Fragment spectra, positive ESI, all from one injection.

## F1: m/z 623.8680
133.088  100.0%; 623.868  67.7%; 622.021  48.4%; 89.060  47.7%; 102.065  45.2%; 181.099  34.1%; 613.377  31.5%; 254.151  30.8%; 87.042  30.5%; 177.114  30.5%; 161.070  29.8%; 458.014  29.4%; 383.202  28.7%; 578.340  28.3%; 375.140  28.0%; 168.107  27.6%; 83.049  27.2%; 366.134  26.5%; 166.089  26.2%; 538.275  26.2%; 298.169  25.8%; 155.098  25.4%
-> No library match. No confident formula. Low-mass fragments fit 102.065 C3H8N3O+, 89.060 C4H9O2+. Commonly read as 89.060 (polyethylene glycol unit), though other structures fit. Elutes at 3.7 min.

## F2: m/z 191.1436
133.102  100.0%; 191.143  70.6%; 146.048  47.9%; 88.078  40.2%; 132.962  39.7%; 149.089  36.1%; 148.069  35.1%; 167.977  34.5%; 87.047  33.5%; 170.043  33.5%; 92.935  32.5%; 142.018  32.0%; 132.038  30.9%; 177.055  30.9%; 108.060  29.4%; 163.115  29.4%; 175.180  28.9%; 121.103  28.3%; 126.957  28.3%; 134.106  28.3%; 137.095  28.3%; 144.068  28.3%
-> Ion formula probably C13H19O+. Much of the strong signal is not assigned to this ion. Elutes at 3.7 min.

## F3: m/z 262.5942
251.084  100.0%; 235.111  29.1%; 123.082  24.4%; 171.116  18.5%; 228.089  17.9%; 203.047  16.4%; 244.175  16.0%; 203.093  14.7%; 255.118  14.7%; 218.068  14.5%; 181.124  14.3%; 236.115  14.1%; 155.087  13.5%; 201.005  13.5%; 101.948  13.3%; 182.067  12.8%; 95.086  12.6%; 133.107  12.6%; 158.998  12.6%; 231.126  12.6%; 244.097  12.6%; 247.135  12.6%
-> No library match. No confident formula. Elutes at 2.6 min.

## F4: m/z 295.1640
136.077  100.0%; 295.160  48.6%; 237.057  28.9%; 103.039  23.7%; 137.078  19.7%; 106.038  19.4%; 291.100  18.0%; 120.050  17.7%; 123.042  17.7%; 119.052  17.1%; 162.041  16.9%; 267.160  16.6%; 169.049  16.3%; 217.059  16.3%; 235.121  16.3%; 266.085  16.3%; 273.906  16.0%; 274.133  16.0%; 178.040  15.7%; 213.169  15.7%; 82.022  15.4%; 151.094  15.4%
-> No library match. No confident formula. Low-mass fragments fit 103.039 C4H7O3+. Elutes at 2.3 min.

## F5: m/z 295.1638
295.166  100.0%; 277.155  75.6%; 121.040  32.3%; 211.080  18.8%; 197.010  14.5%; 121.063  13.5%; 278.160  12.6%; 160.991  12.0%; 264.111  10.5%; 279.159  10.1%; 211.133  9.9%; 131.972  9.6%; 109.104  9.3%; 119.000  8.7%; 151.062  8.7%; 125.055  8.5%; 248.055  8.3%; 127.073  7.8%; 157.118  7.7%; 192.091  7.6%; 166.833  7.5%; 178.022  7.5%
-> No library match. Tentative formulas, best first: C15H23N2O4+ (50% of fragment height). Elutes at 3.4 min.

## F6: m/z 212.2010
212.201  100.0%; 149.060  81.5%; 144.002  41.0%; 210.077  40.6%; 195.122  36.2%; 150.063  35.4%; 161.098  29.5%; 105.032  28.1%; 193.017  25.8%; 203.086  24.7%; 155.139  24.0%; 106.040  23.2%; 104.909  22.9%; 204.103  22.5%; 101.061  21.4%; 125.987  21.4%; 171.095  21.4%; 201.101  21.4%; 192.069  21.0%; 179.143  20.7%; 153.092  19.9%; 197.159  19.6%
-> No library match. No confident formula. Elutes at 4.1 min.

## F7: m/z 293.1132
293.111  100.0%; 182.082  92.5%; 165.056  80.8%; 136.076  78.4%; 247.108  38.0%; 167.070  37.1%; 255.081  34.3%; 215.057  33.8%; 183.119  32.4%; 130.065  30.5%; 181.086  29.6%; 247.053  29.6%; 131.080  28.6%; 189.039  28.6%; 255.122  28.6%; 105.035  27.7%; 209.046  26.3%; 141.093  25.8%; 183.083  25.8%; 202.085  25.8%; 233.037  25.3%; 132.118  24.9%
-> Likely formula C14H16N2O5 ([M+H]+, ion C14H17N2O5+). Elutes at 1.8 min.

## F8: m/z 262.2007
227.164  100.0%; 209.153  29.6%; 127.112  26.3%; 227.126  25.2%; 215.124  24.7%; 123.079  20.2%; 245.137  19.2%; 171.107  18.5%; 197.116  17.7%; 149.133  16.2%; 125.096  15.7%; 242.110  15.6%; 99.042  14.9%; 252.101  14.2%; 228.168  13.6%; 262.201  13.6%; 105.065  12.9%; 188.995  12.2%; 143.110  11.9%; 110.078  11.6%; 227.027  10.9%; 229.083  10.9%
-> Ion formula probably C13H28NO4+. Much of the strong signal is not assigned to this ion. Elutes at 3.0 min.

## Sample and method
Organism: Homo sapiens
Acquired on: maXis (Bruker Daltonics maXis series)
Preparation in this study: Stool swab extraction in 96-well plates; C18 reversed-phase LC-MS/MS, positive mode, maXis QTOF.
Material: human stool
Data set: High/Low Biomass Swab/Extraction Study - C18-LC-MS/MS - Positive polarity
